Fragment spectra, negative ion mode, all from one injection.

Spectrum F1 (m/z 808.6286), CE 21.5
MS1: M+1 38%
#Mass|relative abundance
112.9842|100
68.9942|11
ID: Ion formula probably C45H87NNaO9-. Another ion of the same compound would help confirm this. RT 21.4 min.

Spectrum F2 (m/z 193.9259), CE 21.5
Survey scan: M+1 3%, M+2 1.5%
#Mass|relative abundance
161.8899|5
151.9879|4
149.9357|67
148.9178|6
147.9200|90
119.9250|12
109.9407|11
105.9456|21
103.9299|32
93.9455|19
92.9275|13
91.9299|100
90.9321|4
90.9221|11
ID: Reads as inorganic or metal-containing ion. (p = 0.80). RT 21.3 min.

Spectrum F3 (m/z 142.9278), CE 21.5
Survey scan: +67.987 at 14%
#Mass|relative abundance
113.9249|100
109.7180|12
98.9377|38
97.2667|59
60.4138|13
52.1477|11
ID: Reads as inorganic or metal-containing ion. A better scan would help confirm this. (p = 0.78). RT 21.4 min.

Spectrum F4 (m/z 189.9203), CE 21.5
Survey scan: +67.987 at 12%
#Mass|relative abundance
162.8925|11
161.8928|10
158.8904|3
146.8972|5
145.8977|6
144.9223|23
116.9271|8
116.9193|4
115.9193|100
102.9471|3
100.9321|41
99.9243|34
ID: Reads as inorganic or metal-containing ion. (p = 0.80). RT 21.2 min.

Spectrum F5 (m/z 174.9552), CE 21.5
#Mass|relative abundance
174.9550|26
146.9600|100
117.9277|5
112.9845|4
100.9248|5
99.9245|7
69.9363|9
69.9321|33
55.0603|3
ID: Reads as inorganic or metal-containing ion. (p = 0.80). RT 21.3 min.

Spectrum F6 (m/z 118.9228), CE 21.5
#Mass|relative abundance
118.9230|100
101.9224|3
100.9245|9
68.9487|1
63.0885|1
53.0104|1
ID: Reads as inorganic or metal-containing ion. (p = 0.65). RT 21.3 min.

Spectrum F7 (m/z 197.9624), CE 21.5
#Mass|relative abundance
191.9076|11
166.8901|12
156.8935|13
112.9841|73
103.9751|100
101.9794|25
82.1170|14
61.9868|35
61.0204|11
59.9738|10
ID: Reads as inorganic or metal-containing ion. (p = 0.80). RT 21.3 min.

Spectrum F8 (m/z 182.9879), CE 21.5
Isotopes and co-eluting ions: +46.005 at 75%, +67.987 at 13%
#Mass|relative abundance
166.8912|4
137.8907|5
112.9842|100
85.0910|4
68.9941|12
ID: Reads as inorganic or metal-containing ion. A better scan would help confirm this. (p = 0.78). RT 21.5 min.

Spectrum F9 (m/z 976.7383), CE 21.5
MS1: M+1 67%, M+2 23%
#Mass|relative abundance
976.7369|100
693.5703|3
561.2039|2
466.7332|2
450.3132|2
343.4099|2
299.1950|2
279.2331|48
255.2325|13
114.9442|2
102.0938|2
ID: Likely formula C57H104NO9P ([M-H]-, ion C57H103NO9P-). Class: Glycerophospholipids. (p = 0.72). RT 21.4 min.
Peak assignments: 976.7369: C57H103NO9P- precursor | 450.3132: C26H45NO3P- | 279.2331: C18H31O2- | 255.2325: C16H31O2-
Ranked candidates for C57H104NO9P [M-H]-: CCCCCC=CCC=CCCCCCCCC(=O)NCCOP(=O)(O)OCC(COC(=O)CCCCCCCCCCCCCCC)OC(=O)CCCCCCCC=CCC=CCCCCC 0.11 | CCCCCC=CCC=CCCCCCCCC(=O)NCCOP(=O)(O)OCC(COC(=O)CCCCCCCC=CCC=CCCCCC)OC(=O)CCCCCCCCCCCCCCC 0.05 | CCCCCC=CCC=CCCCCCCCC(=O)OCC(COP(=O)(O)OCCNC(=O)CCCCCCCCCCCCCCC)OC(=O)CCCCCCCC=CCC=CCCCCC 0.04 | CCCCCC=CCC=CCCCCCCCC(=O)NCCOP(=O)(O)OCC(COC(=O)CCCCCCCCCCCCCCC)OC(=O)CCCCCCCC=CC=CCCCCCC 0.04 | CCCCCC=CCC=CCCCCCCCC(=O)OCC(COP(=O)(O)OCCNC(=O)CCCCCCCC=CCCCCCCCC)OC(=O)CCCCC=CCCCCCCCCC 0.03 | none of these 0.73

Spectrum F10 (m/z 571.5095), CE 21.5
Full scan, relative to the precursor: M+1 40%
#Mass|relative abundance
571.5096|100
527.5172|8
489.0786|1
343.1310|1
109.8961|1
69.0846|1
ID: Ion formula probably C38H67O3-. A better scan would help confirm this. RT 21.2 min.

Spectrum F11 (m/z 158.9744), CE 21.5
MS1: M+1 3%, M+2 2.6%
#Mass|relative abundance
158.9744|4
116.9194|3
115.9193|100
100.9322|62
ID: Reads as inorganic or metal-containing ion. (p = 0.80). RT 21.5 min.

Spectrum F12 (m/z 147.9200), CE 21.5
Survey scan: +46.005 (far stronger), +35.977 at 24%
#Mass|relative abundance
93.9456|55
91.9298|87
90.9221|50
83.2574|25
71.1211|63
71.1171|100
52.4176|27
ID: Reads as inorganic or metal-containing ion. A better scan would help confirm this. (p = 0.78). RT 21.3 min.

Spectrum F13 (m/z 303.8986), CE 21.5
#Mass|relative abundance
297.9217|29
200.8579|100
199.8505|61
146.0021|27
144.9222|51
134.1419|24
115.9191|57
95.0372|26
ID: Reads as inorganic or metal-containing ion. (p = 0.80). RT 21.5 min.

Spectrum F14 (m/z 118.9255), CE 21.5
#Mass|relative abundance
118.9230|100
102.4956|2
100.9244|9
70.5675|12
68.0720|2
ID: Reads as inorganic or metal-containing ion. A better scan would help confirm this. (p = 0.78) The spectrum may be mixed. RT 21.4 min.

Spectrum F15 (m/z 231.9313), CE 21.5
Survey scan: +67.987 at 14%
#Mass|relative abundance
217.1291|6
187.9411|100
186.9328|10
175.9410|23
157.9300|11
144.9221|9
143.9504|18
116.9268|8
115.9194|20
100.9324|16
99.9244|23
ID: Reads as inorganic or metal-containing ion. (p = 0.80). RT 21.4 min.

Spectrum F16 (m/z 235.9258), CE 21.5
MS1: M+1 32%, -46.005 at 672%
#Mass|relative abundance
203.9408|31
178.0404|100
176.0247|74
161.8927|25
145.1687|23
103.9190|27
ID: Reads as inorganic or metal-containing ion. A better scan would help confirm this. (p = 0.78). RT 21.5 min.

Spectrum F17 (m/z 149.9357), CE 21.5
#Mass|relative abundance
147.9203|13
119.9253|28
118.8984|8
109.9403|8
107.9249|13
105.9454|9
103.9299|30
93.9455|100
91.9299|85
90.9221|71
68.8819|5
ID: Reads as inorganic or metal-containing ion. (p = 0.80). RT 21.5 min.

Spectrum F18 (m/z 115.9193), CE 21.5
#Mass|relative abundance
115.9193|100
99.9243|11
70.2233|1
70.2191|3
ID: Reads as inorganic or metal-containing ion. A better scan would help confirm this. (p = 0.78). RT 21.3 min.

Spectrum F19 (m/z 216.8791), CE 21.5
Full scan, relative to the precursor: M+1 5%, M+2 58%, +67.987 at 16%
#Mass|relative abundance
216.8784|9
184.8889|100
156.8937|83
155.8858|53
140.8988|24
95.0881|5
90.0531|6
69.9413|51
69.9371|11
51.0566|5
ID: Reads as inorganic or metal-containing ion. (p = 0.80). RT 21.2 min.

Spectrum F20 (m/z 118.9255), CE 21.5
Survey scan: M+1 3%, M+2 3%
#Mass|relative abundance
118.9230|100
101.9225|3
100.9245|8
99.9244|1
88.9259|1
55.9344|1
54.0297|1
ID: Reads as inorganic or metal-containing ion. (p = 0.80). RT 21.3 min.

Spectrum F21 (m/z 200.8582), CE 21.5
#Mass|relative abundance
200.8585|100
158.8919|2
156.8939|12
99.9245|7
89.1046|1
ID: Reads as inorganic or metal-containing ion. (p = 0.80). RT 21.2 min.

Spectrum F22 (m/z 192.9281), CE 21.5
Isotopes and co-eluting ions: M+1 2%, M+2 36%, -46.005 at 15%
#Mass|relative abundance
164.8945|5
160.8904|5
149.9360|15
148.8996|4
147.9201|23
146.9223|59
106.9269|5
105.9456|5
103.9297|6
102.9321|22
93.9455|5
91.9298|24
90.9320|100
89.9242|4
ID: Reads as inorganic or metal-containing ion. (p = 0.80). RT 21.5 min.

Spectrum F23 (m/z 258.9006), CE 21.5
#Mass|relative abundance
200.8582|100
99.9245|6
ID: Reads as inorganic or metal-containing ion. A better scan would help confirm this. (p = 0.78). RT 21.5 min.

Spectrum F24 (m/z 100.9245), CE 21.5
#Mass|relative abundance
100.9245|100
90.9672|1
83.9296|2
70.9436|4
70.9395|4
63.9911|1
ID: Reads as inorganic or metal-containing ion. (p = 0.65) The spectrum may be mixed. RT 21.2 min.

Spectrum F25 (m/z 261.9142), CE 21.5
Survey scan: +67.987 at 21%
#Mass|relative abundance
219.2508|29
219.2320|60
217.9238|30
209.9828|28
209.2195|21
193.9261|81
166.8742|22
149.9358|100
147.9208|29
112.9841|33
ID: Reads as inorganic or metal-containing ion. (p = 0.80). RT 21.5 min.

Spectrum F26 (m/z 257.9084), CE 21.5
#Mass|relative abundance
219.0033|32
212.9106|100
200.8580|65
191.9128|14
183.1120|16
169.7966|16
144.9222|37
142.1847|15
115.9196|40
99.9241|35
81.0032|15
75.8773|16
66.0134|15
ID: Reads as inorganic or metal-containing ion. (p = 0.80). RT 21.2 min.

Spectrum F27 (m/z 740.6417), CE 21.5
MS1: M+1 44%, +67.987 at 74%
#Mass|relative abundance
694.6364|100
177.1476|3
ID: Ion formula probably C44H86NO7-. (p = 0.90). RT 21.4 min.
Peak assignments: 694.6364: C43H84NO5- loss of CH2O2

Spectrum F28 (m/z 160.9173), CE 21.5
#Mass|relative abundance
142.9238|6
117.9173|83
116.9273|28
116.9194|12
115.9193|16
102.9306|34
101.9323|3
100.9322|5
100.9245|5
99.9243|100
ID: Reads as inorganic or metal-containing ion. (p = 0.80) The spectrum may be mixed. RT 21.2 min.

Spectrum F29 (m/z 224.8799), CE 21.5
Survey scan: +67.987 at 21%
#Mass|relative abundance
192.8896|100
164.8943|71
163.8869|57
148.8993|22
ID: Reads as inorganic or metal-containing ion. (p = 0.80). RT 21.5 min.

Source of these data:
Sample origin: Solanum lycopersicum
Mass spectrometer: Thermo Q Exactive Plus Orbitrap
Preparation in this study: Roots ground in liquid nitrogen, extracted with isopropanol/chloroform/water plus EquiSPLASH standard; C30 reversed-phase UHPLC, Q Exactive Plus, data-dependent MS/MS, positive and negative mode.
Sample: method: C30 reversed phase, negative mode; material: roots; strain: Moneymaker; treatment: control (no waterlogging); extract: isopropanol/chloroform/methanol lipid extraction
Dataset: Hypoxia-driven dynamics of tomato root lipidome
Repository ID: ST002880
